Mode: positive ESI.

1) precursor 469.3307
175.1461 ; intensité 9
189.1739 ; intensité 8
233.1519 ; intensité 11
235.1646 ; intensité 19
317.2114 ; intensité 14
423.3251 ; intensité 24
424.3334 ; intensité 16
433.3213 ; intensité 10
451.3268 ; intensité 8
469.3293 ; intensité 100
Ion C30H45O4+, likely [M+H]+ of C30H44O4; structure open. tR 419 s.

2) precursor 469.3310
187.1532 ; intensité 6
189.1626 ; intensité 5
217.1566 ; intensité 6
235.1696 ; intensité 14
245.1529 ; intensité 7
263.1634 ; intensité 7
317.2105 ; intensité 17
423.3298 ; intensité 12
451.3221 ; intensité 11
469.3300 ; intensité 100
Composition C30H45O4+; not identified further. tR 420 s.

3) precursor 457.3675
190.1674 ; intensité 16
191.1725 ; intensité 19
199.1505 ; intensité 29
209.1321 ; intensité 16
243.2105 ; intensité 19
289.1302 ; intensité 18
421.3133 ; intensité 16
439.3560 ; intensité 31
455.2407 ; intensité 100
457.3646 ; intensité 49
Composition C30H49O3+; not identified further. Much of the strong signal is not assigned to this ion. tR 427 s.

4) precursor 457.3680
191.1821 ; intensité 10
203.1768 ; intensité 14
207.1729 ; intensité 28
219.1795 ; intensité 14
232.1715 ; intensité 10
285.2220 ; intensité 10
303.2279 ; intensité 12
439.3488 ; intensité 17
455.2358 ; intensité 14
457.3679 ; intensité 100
Best ion formula, uncertain: C30H49O3+. tR 428 s.

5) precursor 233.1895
173.1273 ; intensité 10
177.1351 ; intensité 6
187.1087 ; intensité 10
189.1204 ; intensité 6
202.1278 ; intensité 8
215.1911 ; intensité 6
217.1576 ; intensité 68 C15H21O+
218.1646 ; intensité 10
219.1606 ; intensité 6
233.1900 ; intensité 100 precursor
Best ion formula, uncertain: C16H25O+. tR 432 s.

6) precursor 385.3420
205.1951 ; intensité 9 C15H25+
213.1116 ; intensité 9
268.2996 ; intensité 100 C18H38N+
292.2991 ; intensité 67 C20H38N+
293.2995 ; intensité 14
310.3125 ; intensité 58
311.3191 ; intensité 22
351.1758 ; intensité 9
383.1790 ; intensité 11
385.3447 ; intensité 13 precursor
Best ion formula, uncertain: C22H45N2O3+. A better scan would help confirm this. tR 433 s.

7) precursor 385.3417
172.9009 ; intensité 4
268.2990 ; intensité 100 C18H38N+
269.3007 ; intensité 14
270.3138 ; intensité 6
282.3157 ; intensité 14 C19H40N+
292.2999 ; intensité 46 C20H38N+
293.2983 ; intensité 9
310.3092 ; intensité 37 C20H40NO+
311.3116 ; intensité 7
347.1641 ; intensité 5
Best ion formula, uncertain: C22H45N2O3+. A better scan would help confirm this. tR 435 s.

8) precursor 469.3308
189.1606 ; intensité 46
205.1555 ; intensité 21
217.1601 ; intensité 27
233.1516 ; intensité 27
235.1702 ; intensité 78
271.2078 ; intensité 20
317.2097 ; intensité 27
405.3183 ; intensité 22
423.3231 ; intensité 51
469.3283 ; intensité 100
Composition C30H45O4+; not identified further. tR 435 s.

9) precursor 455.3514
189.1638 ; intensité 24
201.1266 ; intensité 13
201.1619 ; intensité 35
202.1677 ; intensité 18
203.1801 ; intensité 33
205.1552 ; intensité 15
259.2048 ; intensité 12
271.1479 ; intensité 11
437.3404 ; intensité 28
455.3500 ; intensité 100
Composition C30H47O3+; not identified further. tR 437 s.

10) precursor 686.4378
177.1304 ; intensité 13
184.0734 ; intensité 100 C5H15NO4P+
262.0846 ; intensité 9 C10H17NO5P+
287.1655 ; intensité 8
327.2638 ; intensité 8
361.1985 ; intensité 13 C14H34O8P+
375.2457 ; intensité 10
385.3573 ; intensité 9
684.4326 ; intensité 10
686.4351 ; intensité 17
Best ion formula, uncertain: C36H65NO9P+. Class: Glycerophospholipids. tR 437 s.

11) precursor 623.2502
251.1261 ; intensité 25 C12H17N3O3+•
529.2205 ; intensité 36
545.2156 ; intensité 85
546.2154 ; intensité 24 C34H30N2O5+•
573.2131 ; intensité 34 C34H29N4O5+
574.2134 ; intensité 29
605.2388 ; intensité 63 C35H33N4O6+
606.2350 ; intensité 34
607.2574 ; intensité 29
623.2471 ; intensité 100 precursor
Best ion formula, uncertain: C35H35N4O7+. Class: Tetrapyrroles and derivatives. tR 437 s.

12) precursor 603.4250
257.2305 ; intensité 3
405.3450 ; intensité 9
423.3616 ; intensité 100 C30H47O+
424.3673 ; intensité 27
425.3650 ; intensité 4
441.3701 ; intensité 12
442.3763 ; intensité 4
Ion C36H59O7+, likely [M+H]+ of C36H58O7; structure open. A better scan would help confirm this. tR 447 s.

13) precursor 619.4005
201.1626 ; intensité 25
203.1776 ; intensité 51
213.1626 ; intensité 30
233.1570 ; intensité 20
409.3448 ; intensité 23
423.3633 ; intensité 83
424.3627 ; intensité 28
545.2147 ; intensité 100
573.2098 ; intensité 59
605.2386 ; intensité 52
Composition C39H55O6+; not identified further. A better scan would help confirm this. Much of the strong signal is not assigned to this ion. tR 447 s.

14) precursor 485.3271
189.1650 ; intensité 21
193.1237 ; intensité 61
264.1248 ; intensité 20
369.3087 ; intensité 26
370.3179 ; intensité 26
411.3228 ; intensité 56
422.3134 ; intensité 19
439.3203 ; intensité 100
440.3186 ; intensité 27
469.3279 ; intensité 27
Composition C30H45O5+; not identified further. A better scan would help confirm this. tR 454 s.

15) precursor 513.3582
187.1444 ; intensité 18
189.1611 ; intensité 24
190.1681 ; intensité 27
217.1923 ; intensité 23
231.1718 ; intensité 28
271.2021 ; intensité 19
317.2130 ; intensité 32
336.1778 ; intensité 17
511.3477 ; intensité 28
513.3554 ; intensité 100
Best ion formula, uncertain: C32H49O5+. A better scan would help confirm this. Much of the strong signal is not assigned to this ion. tR 455 s.

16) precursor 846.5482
184.0738 ; intensité 100 C5H15NO4P+
331.2285 ; intensité 6
371.2876 ; intensité 6
455.2735 ; intensité 6 C35H35+
535.2487 ; intensité 7
675.9825 ; intensité 9
719.4027 ; intensité 11 C35H62NO12P+•
808.0071 ; intensité 12
843.5778 ; intensité 7
844.5323 ; intensité 7
Best ion formula, uncertain: C44H81NO12P+. tR 457 s.

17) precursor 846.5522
184.0741 ; intensité 100 C5H15NO4P+
185.0751 ; intensité 7
197.1343 ; intensité 7
225.1691 ; intensité 8
388.2735 ; intensité 9
392.3183 ; intensité 9
397.2439 ; intensité 7 C18H37O9+
740.4650 ; intensité 8
778.5252 ; intensité 7 C40H77NO11P+
807.9750 ; intensité 10
Best ion formula, uncertain: C44H81NO12P+. A better scan would help confirm this. tR 458 s.

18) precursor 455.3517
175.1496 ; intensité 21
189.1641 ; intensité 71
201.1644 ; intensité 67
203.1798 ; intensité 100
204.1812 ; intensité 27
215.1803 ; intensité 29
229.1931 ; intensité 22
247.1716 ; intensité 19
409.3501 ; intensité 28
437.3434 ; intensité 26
Composition C30H47O3+; not identified further. A better scan would help confirm this. tR 459 s.

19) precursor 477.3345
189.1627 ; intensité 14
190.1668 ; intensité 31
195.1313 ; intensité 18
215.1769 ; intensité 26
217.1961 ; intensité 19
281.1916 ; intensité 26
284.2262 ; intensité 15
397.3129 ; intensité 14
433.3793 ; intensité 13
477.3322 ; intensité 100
Composition C30H46NaO3+; not identified further. This ion alone may not settle the call. tR 460 s.

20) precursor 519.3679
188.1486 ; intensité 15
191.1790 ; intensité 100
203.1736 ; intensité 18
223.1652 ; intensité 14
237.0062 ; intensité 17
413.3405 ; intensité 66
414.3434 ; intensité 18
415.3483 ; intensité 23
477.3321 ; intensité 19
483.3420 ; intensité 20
Composition C31H51O6+; not identified further. Much of the strong signal is not assigned to this ion. tR 461 s.

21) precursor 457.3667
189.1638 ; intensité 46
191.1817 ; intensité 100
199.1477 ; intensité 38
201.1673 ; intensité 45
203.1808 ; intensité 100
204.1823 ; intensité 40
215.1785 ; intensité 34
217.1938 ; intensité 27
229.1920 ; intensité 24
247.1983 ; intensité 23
Composition C30H49O3+; not identified further. Much of the strong signal is not assigned to this ion. tR 463 s.

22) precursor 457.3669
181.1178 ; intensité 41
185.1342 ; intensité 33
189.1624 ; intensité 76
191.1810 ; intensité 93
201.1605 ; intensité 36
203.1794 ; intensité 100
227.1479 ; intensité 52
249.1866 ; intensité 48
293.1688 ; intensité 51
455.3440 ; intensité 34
Composition C30H49O3+; not identified further. tR 465 s.

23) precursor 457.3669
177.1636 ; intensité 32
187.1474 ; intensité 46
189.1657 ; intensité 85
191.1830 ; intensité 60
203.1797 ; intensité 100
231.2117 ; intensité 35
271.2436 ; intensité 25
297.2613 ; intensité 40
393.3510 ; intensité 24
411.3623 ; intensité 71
Composition C30H49O3+; not identified further. tR 474 s.

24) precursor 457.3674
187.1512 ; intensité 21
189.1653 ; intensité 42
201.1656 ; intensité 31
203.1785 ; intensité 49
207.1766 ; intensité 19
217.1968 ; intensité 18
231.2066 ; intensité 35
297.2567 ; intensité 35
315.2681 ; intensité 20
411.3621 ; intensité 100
Composition C30H49O3+; not identified further. A better scan would help confirm this. tR 475 s.

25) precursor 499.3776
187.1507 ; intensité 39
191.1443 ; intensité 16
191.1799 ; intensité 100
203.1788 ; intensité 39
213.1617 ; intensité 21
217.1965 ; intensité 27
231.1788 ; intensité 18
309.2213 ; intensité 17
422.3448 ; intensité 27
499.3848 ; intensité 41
Composition C32H51O4+; not identified further. tR 475 s.

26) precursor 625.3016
479.2415 ; intensité 6
551.2668 ; intensité 3 C33H35N4O4+
552.2726 ; intensité 33 C35H38NO5+
553.2794 ; intensité 12 C33H37N4O4+
565.2811 ; intensité 29 C34H37N4O4+
566.2822 ; intensité 13
581.2740 ; intensité 3 C34H37N4O5+
623.2597 ; intensité 5
623.3159 ; intensité 4
625.3015 ; intensité 100 precursor
Ion C36H41N4O6+, likely [M+H]+ of C36H40N4O6; structure open. A better scan would help confirm this. tR 476 s.
Ranked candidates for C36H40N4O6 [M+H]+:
5% COC(=O)CCC1=C(C)c2cc3[nH]c(cc3C)cc3[nH]c(cc4nc(cc1n2)C(CCC(=O)OC)=C4C)c(CCC(=O)OC)c3C
4% COC(=O)CCc1c2[nH]c(c1C)C=c1[nH]c(c(C)c1C(C)=O)=Cc1[nH]c(c(C)c1C(C)=O)C=c1[nH]c(c(CCC(=O)OC)c1C)=C2
4% CCC1=C(C)C2=CC3=C(C=CO)C(C)(O)C(=CC4=NC(=CC5=NC(=CC1=N2)C(C)=C5CCC(=O)OC)C(CCC(=O)OC)=C4C)N3
87% none of these

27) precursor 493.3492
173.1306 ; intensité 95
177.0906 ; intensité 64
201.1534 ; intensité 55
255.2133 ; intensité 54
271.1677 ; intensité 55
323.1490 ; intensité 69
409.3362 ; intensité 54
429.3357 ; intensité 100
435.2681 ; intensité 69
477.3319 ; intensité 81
Best ion formula, uncertain: C27H50NaO6+. tR 480 s.

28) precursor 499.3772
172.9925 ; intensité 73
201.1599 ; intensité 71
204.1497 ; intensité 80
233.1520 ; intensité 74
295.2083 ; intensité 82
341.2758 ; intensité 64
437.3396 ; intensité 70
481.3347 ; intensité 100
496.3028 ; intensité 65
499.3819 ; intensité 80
Composition C32H51O4+; not identified further. A better scan would help confirm this. Much of the strong signal is not assigned to this ion. tR 486 s.

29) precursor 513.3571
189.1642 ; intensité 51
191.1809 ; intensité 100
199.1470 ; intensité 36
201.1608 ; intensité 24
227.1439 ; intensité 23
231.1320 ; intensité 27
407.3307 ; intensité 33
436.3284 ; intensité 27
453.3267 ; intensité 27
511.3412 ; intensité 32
Composition C32H49O5+; not identified further. tR 487 s.

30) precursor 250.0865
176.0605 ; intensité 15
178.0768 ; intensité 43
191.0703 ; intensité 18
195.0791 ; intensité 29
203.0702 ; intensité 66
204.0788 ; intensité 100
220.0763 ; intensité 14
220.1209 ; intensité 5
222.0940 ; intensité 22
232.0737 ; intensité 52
Composition C16H12NO2+; not identified further. A better scan would help confirm this. tR 489 s.

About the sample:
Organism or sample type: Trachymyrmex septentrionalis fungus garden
Mass spectrometer: maXis
Sample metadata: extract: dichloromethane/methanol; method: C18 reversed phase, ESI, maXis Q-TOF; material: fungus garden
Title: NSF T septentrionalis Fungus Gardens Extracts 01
